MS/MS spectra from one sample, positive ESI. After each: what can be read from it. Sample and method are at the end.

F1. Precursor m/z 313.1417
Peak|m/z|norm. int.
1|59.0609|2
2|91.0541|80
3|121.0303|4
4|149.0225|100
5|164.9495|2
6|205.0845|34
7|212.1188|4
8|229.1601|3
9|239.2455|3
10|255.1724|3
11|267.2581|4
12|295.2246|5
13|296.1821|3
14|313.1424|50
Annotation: Likely Benzyl butyl phthalate, CCCCOC(=O)c1ccccc1C(=O)OCc1ccccc1 or a close isomer (C19H20O4, [M+H]+). (p = 0.80). RT = 330 s.
Annotated peaks: 313.1424 precursor; 205.0845 C12H13O3+ (C7H8O lost); 149.0225 C8H5O3+ (C11H16O lost); 91.0541 C7H7+
Chance of each structure for C19H20O4 [M+H]+: Benzyl butyl phthalate, CCCCOC(=O)c1ccccc1C(=O)OCc1ccccc1, p=0.44; not listed, p=0.56

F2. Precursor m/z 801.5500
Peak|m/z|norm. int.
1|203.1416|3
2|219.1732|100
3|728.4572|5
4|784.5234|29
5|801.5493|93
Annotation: Tentatively Irganox 3114, CC(C)(C)c1cc(Cn2c(=O)n(Cc3cc(C(C)(C)C)c(O)c(C(C)(C)C)c3)c(=O)n(Cc3cc(C(C)(C)C)c(O)c(C(C)(C)C)c3)c2=O)cc(C(C)(C)C)c1O (C48H69N3O6, [M+NH4]+). (p = 0.66). RT = 331 s.
Annotated peaks: 801.5493 precursor; 784.5234 C48H70N3O6+ (NH3 lost); 728.4572 C44H62N3O6+ (C4H11N lost); 219.1732 C15H23O+
Chance of each structure for C48H69N3O6 [M+NH4]+: Irganox 3114, CC(C)(C)c1cc(Cn2c(=O)n(Cc3cc(C(C)(C)C)c(O)c(C(C)(C)C)c3)c(=O)n(Cc3cc(C(C)(C)C)c(O)c(C(C)(C)C)c3)c2=O)cc(C(C)(C)C)c1O, p=0.66; not listed, p=0.34

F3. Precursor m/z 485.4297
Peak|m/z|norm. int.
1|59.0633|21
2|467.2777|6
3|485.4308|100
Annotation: The ion is C28H57N2O4+. Another ion of the same compound would help confirm this. RT = 335 s

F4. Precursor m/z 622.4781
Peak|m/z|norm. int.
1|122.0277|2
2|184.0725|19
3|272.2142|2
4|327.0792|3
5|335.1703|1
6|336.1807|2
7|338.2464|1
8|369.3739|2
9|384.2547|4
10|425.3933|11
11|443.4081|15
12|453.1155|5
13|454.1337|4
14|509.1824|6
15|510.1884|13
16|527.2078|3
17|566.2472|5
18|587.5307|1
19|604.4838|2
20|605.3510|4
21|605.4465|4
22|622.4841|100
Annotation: Probably PC O-25:0, C33H68NO7P, as [M+H]+. RT = 335 s

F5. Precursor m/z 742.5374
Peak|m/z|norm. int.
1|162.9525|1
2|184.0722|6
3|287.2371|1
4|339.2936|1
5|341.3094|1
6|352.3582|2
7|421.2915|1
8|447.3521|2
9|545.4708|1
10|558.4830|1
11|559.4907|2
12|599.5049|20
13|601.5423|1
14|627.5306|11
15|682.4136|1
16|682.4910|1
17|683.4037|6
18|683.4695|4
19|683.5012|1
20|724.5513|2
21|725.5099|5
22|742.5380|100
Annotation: Ion formula probably C41H77NO8P+. This scan alone may not settle the call. (p = 0.69). RT = 336 s.
Annotated peaks: 742.5380 precursor; 725.5099 C41H74O8P+ (NH3 lost); 683.5012 C39H72O7P+ (C2H5NO lost); 599.5049 C39H67O4+ (C2H10NO4P lost); 352.3582 C23H46NO+; 184.0722 C5H15NO4P+

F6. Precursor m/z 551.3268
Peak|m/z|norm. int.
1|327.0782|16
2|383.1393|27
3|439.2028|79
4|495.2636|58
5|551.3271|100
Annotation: C34H48O4P+; most likely C34H47O4P as [M+H]+. No structure assigned. Class: Organic phosphoric acids and derivatives. (p = 0.90). RT = 339 s.
Annotated peaks: 551.3271 precursor; 495.2636 C30H40O4P+ (C4H8 lost); 439.2028 C26H32O4P+ (C8H16 lost); 383.1393 C22H24O4P+ (C12H24 lost); 327.0782 C18H16O4P+
Chance of each structure for C34H47O4P [M+H]+: bis(2,4-ditert-butylphenyl) phenyl phosphate, CC(C)(C)c1ccc(OP(=O)(Oc2ccccc2)Oc2ccc(C(C)(C)C)cc2C(C)(C)C)c(C(C)(C)C)c1, p=0.54; not listed, p=0.46

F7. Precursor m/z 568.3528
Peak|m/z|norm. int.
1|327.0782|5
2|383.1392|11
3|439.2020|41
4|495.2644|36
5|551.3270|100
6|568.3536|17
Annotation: C34H51NO4P+; most likely C34H47O4P as [M+NH4]+. No structure assigned. (p = 0.90). RT = 340 s.
Annotated peaks: 568.3536 precursor; 551.3270 C34H48O4P+ (NH3 lost); 495.2644 C30H40O4P+ (C4H11N lost); 439.2020 C26H32O4P+ (C8H19N lost); 383.1392 C22H24O4P+ (C12H27N lost); 327.0782 C18H16O4P+
Chance of each structure for C34H47O4P [M+NH4]+: bis(2,4-ditert-butylphenyl) phenyl phosphate, CC(C)(C)c1ccc(OP(=O)(Oc2ccccc2)Oc2ccc(C(C)(C)C)cc2C(C)(C)C)c(C(C)(C)C)c1, p=0.22; CC(C)(C)c1ccc(OP(=O)(Oc2ccc(C(C)(C)C)cc2)Oc2ccc(C(C)(C)C)cc2C(C)(C)C)cc1 (in silico), p=0.12; not listed, p=0.66

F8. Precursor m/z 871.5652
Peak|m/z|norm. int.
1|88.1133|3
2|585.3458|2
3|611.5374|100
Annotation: C47H84O12P+; most likely C47H83O12P as [M+H]+. No structure assigned. Class: Glycerophospholipids. (p = 0.81). RT = 341 s.
Annotated peaks: 611.5374 C41H71O3+

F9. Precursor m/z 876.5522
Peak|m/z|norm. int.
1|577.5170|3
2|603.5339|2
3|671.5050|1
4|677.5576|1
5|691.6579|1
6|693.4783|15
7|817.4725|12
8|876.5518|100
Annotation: C50H80NNaO8P+; most likely C50H80NO8P as [M+Na]+. No structure assigned. (p = 0.90). RT = 346 s.
Annotated peaks: 876.5518 precursor; 817.4725 C47H71NaO8P+ (C3H9N lost)

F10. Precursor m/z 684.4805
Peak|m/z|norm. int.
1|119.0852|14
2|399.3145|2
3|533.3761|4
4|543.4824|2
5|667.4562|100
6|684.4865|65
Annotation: Neutral losses: NH3 to 667.4562. Fragments with one fitting formula: 119.0852 C9H11+. Formula: undetermined. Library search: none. RT = 350 s

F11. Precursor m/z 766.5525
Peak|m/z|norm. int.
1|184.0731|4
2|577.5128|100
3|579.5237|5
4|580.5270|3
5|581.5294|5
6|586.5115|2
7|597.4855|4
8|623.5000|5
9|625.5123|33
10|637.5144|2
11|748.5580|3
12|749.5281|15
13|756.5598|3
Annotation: Ion formula probably C40H81NO10P+. RT = 353 s.
Annotated peaks: 749.5281 C40H78O10P+ (NH3 lost); 625.5123 C34H74O7P+ (C6H7NO3 lost); 623.5000 C34H72O7P+ (C6H9NO3 lost)

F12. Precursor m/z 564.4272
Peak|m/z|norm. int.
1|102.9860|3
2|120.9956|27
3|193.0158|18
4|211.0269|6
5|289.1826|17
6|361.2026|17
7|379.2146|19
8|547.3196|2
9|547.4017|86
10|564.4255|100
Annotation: Tentatively Propanoic acid, 3,3'-sulfonylbis-, didodecyl ester, CCCCCCCCCCCCOC(=O)CCS(=O)(=O)CCC(=O)OCCCCCCCCCCCC or a related isomer (C30H58O6S, [M+NH4]+). (p = 0.61). RT = 355 s.
Annotated peaks: 564.4255 precursor; 547.4017 C30H59O6S+ (NH3 lost); 379.2146 C18H35O6S+ (C12H27N lost); 289.1826 C15H29O3S+; 211.0269 C6H11O6S+; 193.0158 C6H9O5S+; 120.9956 C3H5O3S+
Chance of each structure for C30H58O6S [M+NH4]+: Propanoic acid, 3,3'-sulfonylbis-, didodecyl ester, CCCCCCCCCCCCOC(=O)CCS(=O)(=O)CCC(=O)OCCCCCCCCCCCC, p=0.61; not listed, p=0.39

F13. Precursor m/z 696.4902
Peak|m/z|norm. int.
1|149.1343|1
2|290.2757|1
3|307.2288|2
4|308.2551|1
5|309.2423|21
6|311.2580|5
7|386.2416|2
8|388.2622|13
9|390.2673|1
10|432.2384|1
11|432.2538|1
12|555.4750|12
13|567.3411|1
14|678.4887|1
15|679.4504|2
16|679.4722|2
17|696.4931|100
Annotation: Probably PE O-34:5, C39H70NO7P, as [M+H]+. (p = 0.73). RT = 355 s.
Annotated peaks: 696.4931 precursor; 679.4722 C39H68O7P+ (NH3 lost); 678.4887 C39H69NO6P+ (H2O lost); 555.4750 C37H63O3+ (C2H8NO4P lost); 388.2622 C20H39NO4P+; 311.2580 C19H35O3+; 309.2423 C19H33O3+

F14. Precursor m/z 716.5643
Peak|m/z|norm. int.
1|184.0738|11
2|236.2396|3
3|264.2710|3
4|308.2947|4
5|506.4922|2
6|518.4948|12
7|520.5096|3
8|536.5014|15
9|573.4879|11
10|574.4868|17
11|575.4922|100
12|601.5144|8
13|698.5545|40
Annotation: The ion is C40H78NO9+. RT = 363 s

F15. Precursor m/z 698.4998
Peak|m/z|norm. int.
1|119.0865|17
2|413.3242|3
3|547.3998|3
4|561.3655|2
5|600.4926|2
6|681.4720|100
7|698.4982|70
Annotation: Ion formula probably C42H68NO7+. (p = 0.58). RT = 365 s.
Annotated peaks: 698.4982 precursor; 681.4720 C42H65O7+ (NH3 lost); 119.0865 C9H11+
Chance of each structure for C42H64O7 [M+NH4]+: CCCCCCCCCCCCCCCCCC(=O)OCC(O)C1OC(c2ccc(C)c(C)c2)OC2COC(c3ccc(C)c(C)c3)OC21, p=0.14; not listed, p=0.86

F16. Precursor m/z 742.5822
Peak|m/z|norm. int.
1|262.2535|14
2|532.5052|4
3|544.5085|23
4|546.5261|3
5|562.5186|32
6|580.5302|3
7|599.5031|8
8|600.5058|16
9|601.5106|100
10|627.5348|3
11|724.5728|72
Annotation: The ion is C42H80NO9+. Class: Sphingolipids. (p = 0.99). RT = 366 s.
Annotated peaks: 724.5728 C42H78NO8+ (H2O lost); 599.5031 C39H67O4+ (C3H13NO5 lost); 562.5186 C36H68NO3+ (C6H12O6 lost); 544.5085 C36H66NO2+ (C6H14O7 lost); 532.5052 C35H66NO2+; 262.2535 C18H32N+

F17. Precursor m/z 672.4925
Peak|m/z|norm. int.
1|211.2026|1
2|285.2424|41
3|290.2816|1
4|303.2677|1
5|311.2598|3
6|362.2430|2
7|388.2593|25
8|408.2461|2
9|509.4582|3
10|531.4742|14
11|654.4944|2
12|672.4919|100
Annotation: A weak lead: PE O-32:3, C37H70NO7P, [M+H]+. (p = 0.66). RT = 367 s.
Annotated peaks: 672.4919 precursor; 531.4742 C35H63O3+ (C2H8NO4P lost); 388.2593 C20H39NO4P+; 285.2424 C17H33O3+

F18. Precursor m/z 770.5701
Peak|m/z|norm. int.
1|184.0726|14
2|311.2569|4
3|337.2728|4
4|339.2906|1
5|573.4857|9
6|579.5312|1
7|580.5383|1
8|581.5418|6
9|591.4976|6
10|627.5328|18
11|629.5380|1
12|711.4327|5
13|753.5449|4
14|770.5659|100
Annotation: Ion formula probably C43H81NO8P+. This scan alone may not settle the call. (p = 0.81). RT = 376 s.
Annotated peaks: 770.5659 precursor; 753.5449 C43H78O8P+ (NH3 lost); 627.5328 C41H71O4+ (C2H10NO4P lost); 591.4976 C37H67O5+ (C6H14NO3P lost); 579.5312 C37H71O4+ (C6H10NO4P lost); 573.4857 C37H65O4+ (C6H16NO4P lost); 337.2728 C21H37O3+; 311.2569 C19H35O3+; 184.0726 C5H15NO4P+

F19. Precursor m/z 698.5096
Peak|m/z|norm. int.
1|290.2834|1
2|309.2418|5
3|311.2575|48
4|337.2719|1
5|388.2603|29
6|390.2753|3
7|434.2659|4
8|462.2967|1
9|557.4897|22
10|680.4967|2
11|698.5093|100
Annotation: A weak lead: PE O-34:4, C39H72NO7P, [M+H]+. (p = 0.51). RT = 378 s.
Annotated peaks: 698.5093 precursor; 680.4967 C39H71NO6P+ (H2O lost); 557.4897 C37H65O3+ (C2H8NO4P lost); 434.2659 C21H41NO6P+; 390.2753 C20H41NO4P+; 388.2603 C20H39NO4P+; 311.2575 C19H35O3+; 309.2418 C19H33O3+

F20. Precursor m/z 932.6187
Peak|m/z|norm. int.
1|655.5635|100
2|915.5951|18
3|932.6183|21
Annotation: A weak lead: PI 40:4, C49H87O13P, [M+NH4]+. (p = 0.68). RT = 379 s.
Annotated peaks: 932.6183 precursor; 915.5951 C49H88O13P+ (NH3 lost); 655.5635 C43H75O4+

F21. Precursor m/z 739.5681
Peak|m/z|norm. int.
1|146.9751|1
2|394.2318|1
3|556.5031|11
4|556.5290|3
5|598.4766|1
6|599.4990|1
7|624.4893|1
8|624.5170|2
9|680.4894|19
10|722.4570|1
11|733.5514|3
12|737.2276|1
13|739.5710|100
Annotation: Ion formula probably C40H81N2NaO6P+. RT = 380 s

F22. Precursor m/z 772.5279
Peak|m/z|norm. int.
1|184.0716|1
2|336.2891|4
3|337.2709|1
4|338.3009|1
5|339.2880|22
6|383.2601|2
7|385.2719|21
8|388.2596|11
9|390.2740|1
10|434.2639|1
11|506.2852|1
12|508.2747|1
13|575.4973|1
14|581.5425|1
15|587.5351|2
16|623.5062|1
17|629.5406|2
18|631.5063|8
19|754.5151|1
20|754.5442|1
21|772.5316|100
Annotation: Probably PE O-40:9, C45H74NO7P, as [M+H]+. (p = 0.70). RT = 381 s.
Annotated peaks: 772.5316 precursor; 754.5151 C45H73NO6P+ (H2O lost); 587.5351 C39H71O3+ (C6H4NO4P lost); 434.2639 C21H41NO6P+; 390.2740 C20H41NO4P+; 388.2596 C20H39NO4P+; 339.2880 C21H39O3+; 337.2709 C21H37O3+; 336.2891 C21H38NO2+

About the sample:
Sample origin: Mus musculus
Study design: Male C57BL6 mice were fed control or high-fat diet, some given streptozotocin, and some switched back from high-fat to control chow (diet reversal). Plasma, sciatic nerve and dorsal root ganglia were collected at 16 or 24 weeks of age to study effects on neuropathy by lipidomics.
Time: 16 weeks of age
Strain: C57BL/6
Treatment: high-fat diet
Material: sciatic nerve
Project: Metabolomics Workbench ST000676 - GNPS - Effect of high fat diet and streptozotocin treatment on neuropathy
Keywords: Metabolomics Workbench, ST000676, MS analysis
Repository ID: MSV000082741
